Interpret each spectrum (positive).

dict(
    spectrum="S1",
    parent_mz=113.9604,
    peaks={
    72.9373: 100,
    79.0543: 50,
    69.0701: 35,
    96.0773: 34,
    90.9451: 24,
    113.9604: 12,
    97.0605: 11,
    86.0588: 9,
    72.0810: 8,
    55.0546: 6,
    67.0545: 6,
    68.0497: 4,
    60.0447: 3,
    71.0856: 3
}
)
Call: No annotation. RT = 388 s

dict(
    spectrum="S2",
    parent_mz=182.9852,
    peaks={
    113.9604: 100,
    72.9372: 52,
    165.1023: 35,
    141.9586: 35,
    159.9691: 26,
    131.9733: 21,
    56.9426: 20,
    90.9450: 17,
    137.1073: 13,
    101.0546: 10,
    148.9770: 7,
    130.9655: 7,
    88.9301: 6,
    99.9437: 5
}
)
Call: Reads as inorganic or metal-containing ion. (p = 0.80). RT = 388 s

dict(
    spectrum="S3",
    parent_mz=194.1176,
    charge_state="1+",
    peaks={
    194.1176: (100, "precursor"),
    135.0431: (70, "C8H7O2+ loss of C3H9N"),
    58.0655: (18, "C3H8N+"),
    107.0444: 5
}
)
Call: [M]+ of C11H16NO2; best candidate, uncertain: (4-carboxyphenyl)methyl-trimethylazanium, C[N+](C)(C)Cc1ccc(C(=O)O)cc1. (p = 0.58). RT = 389 s.
Ranked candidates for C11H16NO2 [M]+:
  (4-carboxyphenyl)methyl-trimethylazanium, C[N+](C)(C)Cc1ccc(C(=O)O)cc1 0.58
  (3-carboxyphenyl)methyl-trimethylazanium, C[N+](C)(C)Cc1cccc(C(=O)O)c1 0.06
  something else 0.36

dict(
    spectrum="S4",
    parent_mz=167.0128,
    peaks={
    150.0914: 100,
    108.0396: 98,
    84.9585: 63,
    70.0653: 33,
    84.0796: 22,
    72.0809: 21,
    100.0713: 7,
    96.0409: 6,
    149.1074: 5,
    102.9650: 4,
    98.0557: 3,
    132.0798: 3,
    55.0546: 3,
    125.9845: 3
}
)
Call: No annotation. RT = 390 s

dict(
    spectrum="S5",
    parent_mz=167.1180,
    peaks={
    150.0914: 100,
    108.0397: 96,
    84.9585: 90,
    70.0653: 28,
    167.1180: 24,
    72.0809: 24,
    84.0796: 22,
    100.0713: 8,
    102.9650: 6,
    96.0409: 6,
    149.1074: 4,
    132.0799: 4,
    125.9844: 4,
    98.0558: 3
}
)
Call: C9H15N2O+; most likely C9H14N2O as [M+H]+. No structure assigned. RT = 390 s

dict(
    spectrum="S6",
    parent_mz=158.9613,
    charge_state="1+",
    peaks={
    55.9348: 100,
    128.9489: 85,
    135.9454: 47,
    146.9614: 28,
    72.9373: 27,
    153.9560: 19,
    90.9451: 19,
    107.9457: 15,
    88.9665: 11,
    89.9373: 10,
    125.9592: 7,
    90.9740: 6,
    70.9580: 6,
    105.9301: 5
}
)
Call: Reads as inorganic or metal-containing ion. (p = 0.80). RT = 391 s

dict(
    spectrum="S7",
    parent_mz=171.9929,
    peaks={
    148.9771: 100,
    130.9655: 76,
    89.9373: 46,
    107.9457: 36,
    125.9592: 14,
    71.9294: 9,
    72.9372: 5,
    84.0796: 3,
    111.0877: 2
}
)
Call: Reads as inorganic or metal-containing ion. (p = 0.80). RT = 391 s

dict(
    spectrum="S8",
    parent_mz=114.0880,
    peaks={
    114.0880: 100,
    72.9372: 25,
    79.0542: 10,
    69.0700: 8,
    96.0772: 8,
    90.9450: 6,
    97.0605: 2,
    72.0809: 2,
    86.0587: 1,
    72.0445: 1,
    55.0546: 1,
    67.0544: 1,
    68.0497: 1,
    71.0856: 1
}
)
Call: Losses from the precursor: H2O to 96.0772. RT = 392 s

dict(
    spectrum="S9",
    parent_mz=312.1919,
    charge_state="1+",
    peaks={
    312.1918: (100, "precursor"),
    199.1077: (23, "C9H15N2O3+"),
    114.0881: 16,
    72.0809: (11, "C4H10N+"),
    181.0972: (8, "C9H13N2O2+"),
    139.0866: (7, "C7H11N2O+"),
    72.0445: (4, "C3H6NO+"),
    137.0710: (2, "C7H9N2O+"),
    60.0447: (1, "C2H6NO+"),
    95.0570: 1,
    100.0712: 1,
    70.0653: 1,
    169.1335: 1,
    253.1546: 1
}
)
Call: Ion formula probably C15H26N3O4+. (p = 0.65). RT = 392 s

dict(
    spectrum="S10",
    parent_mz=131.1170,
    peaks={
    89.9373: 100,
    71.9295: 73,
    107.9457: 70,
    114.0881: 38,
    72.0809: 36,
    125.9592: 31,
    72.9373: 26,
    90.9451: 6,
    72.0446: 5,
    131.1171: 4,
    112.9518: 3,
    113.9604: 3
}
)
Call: Low-mass fragments fit 72.0809 C4H10N+, 72.0446 C3H6NO+. RT = 393 s

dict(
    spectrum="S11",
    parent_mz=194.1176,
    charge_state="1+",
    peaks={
    194.1176: (100, "precursor"),
    135.0431: (78, "C8H7O2+ loss of C3H9N"),
    58.0655: (18, "C3H8N+"),
    107.0444: 6
}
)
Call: [M]+ of C11H16NO2; best candidate, uncertain: (4-carboxyphenyl)methyl-trimethylazanium, C[N+](C)(C)Cc1ccc(C(=O)O)cc1. (p = 0.58). RT = 394 s.
Ranked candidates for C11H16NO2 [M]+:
  (4-carboxyphenyl)methyl-trimethylazanium, C[N+](C)(C)Cc1ccc(C(=O)O)cc1 0.58
  (3-carboxyphenyl)methyl-trimethylazanium, C[N+](C)(C)Cc1cccc(C(=O)O)c1 0.06
  something else 0.36

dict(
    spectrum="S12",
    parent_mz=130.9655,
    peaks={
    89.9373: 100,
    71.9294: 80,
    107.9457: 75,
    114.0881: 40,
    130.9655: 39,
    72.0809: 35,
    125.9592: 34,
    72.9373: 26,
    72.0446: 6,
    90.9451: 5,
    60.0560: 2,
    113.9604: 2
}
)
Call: Reads as inorganic or metal-containing ion. (p = 0.80). RT = 394 s

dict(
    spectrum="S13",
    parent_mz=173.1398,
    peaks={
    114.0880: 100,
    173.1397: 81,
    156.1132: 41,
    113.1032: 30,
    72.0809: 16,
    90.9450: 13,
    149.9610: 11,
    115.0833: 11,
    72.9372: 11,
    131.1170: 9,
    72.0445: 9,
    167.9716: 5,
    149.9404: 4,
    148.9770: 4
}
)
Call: Ion formula probably C7H17N4O+. The call may need more than this one scan. Much of the strong signal is not assigned to this ion. RT = 395 s

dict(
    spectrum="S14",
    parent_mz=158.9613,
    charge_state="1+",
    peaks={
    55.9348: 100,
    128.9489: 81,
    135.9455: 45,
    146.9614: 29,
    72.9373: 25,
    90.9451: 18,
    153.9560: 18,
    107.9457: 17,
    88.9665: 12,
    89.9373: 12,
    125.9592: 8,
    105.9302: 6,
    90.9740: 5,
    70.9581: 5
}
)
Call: Reads as inorganic or metal-containing ion. (p = 0.80). RT = 395 s

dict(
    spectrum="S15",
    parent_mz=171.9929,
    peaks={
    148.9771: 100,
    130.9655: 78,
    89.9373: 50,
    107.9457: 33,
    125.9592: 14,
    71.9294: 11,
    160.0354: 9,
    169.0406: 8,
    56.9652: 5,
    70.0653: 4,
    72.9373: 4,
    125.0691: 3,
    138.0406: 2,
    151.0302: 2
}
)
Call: Reads as inorganic or metal-containing ion. (p = 0.80). RT = 396 s

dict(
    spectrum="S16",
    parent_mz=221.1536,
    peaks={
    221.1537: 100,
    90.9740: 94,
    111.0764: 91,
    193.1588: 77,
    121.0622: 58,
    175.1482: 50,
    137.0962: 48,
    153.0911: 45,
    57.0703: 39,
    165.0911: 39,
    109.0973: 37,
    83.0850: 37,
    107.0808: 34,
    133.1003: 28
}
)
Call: Losses from the precursor: CO to 193.1588, CH2O2 to 175.1482, C4H8 to 165.0911, C5H8 to 153.0911. Low-mass fragments fit 133.1003 C10H13+, 83.0850 C6H11+. RT = 396 s

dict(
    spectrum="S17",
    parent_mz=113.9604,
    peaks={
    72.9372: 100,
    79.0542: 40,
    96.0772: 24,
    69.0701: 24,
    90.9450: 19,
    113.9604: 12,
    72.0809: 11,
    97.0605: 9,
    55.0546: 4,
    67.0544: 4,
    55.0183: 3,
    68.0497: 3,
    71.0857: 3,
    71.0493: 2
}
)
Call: No annotation. RT = 397 s

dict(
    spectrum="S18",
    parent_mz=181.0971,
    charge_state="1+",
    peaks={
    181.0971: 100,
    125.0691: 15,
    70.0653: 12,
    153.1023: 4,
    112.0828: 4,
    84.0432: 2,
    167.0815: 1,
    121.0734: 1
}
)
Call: Ion formula probably C9H13N2O2+. This ion alone may not settle the call. RT = 398 s

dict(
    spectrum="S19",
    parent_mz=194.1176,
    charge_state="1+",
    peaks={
    194.1176: (100, "precursor"),
    135.0430: (79, "C8H7O2+ loss of C3H9N"),
    58.0655: (20, "C3H8N+"),
    107.0444: 6
}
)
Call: [M]+ of C11H16NO2; best candidate, uncertain: (4-carboxyphenyl)methyl-trimethylazanium, C[N+](C)(C)Cc1ccc(C(=O)O)cc1. (p = 0.58). RT = 399 s.
Ranked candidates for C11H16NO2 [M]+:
  (4-carboxyphenyl)methyl-trimethylazanium, C[N+](C)(C)Cc1ccc(C(=O)O)cc1 0.58
  (3-carboxyphenyl)methyl-trimethylazanium, C[N+](C)(C)Cc1cccc(C(=O)O)c1 0.06
  something else 0.36

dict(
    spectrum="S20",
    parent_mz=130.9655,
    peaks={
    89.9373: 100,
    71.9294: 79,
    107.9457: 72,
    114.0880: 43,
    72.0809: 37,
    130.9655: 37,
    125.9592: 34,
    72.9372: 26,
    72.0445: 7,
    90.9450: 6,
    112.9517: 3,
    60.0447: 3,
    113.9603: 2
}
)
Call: Reads as inorganic or metal-containing ion. (p = 0.80). RT = 399 s

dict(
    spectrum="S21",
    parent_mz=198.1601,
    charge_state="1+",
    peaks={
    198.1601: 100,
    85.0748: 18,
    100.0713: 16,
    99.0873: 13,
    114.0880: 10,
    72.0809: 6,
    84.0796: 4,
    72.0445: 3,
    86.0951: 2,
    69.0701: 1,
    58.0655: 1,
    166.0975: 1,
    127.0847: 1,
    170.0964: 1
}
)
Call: Ion formula probably C10H20N3O+. The call may need more than this one scan. RT = 399 s

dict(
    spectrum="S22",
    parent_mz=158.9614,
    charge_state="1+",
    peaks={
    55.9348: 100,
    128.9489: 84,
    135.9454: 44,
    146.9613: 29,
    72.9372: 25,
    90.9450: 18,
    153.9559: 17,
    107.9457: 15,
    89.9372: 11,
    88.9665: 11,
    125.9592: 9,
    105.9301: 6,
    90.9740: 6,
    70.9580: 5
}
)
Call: Reads as inorganic or metal-containing ion. (p = 0.80). RT = 400 s

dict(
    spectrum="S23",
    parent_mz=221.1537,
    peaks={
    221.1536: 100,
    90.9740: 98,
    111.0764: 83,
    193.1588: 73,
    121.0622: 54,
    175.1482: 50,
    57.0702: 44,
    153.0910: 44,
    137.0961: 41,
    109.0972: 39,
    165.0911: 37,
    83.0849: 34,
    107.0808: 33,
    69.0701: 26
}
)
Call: Losses from the precursor: CO to 193.1588, CH2O2 to 175.1482, C4H8 to 165.0911, C5H8 to 153.0910. Low-mass fragments fit 83.0849 C6H11+, 69.0701 C5H9+. RT = 401 s

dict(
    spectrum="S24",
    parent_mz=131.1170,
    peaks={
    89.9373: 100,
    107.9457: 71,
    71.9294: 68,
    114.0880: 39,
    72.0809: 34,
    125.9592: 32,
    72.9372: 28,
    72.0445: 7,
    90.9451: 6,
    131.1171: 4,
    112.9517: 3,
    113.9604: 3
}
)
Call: Low-mass fragments fit 72.0809 C4H10N+, 72.0445 C3H6NO+. RT = 401 s

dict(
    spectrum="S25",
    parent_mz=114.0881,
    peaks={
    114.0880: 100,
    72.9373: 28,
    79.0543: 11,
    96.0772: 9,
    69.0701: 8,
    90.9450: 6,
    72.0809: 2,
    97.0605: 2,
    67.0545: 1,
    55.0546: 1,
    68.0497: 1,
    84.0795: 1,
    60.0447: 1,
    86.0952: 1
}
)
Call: Losses from the precursor: H2O to 96.0772. RT = 402 s

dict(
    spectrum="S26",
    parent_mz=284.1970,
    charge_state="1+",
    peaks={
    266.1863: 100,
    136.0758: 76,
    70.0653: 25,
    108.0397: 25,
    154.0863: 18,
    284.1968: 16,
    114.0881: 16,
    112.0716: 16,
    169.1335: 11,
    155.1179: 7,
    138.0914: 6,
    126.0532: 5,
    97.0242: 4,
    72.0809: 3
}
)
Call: Losses from the precursor: H2O to 266.1863. Low-mass fragments fit 70.0653 C4H8N+. Often a marker: 70.0653 (proline immonium); isomers are possible. RT = 402 s

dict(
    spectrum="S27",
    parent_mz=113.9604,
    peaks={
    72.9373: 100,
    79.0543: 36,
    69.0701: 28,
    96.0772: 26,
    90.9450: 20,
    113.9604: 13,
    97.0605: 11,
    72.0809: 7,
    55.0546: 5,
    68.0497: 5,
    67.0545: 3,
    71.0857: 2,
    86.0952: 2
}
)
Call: No annotation. RT = 402 s

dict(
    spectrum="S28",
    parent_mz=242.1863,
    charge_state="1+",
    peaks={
    242.1863: (100, "precursor"),
    198.1601: (30, "C10H20N3O+ loss of C2H4O"),
    100.0713: 13,
    129.1004: 9,
    114.0880: 9,
    143.1179: (9, "C7H15N2O+ loss of C5H9NO"),
    224.1758: (6, "C12H22N3O+ loss of H2O"),
    70.0653: (5, "C4H8N+"),
    172.1444: (5, "C8H18N3O+ loss of C4H6O"),
    86.0952: (4, "C5H12N+"),
    84.0796: (4, "C5H10N+"),
    85.0748: (4, "C4H9N2+"),
    99.0874: 4,
    72.0809: (4, "C4H10N+")
}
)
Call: Ion formula probably C12H24N3O2+. The call may need more than this one scan. (p = 0.76). RT = 402 s

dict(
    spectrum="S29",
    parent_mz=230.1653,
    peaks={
    100.0713: 100,
    230.1653: (88, "precursor"),
    86.0952: (59, "C5H12N+"),
    130.0643: (47, "C9H8N+"),
    145.0761: (46, "C9H9N2+ loss of C5H11N"),
    213.1386: (42, "C14H17N2+ loss of NH3"),
    84.0796: (28, "C5H10N+"),
    114.0881: 10,
    69.0701: (9, "C5H9+"),
    118.0617: 6,
    72.0446: 6,
    213.1599: 4,
    101.1022: 3,
    72.0810: 3
}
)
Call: Ion formula probably C14H20N3+. The call may need more than this one scan. (p = 0.82). RT = 404 s

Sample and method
Species: Caenorhabditis elegans
Mass spectrometer: Q Exactive HF
Preparation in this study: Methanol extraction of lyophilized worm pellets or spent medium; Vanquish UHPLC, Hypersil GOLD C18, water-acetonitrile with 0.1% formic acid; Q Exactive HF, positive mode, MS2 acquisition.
Method: positive ion mode
Genotype: cest-33 mutant
Material: spent medium (exo-metabolome)
Study: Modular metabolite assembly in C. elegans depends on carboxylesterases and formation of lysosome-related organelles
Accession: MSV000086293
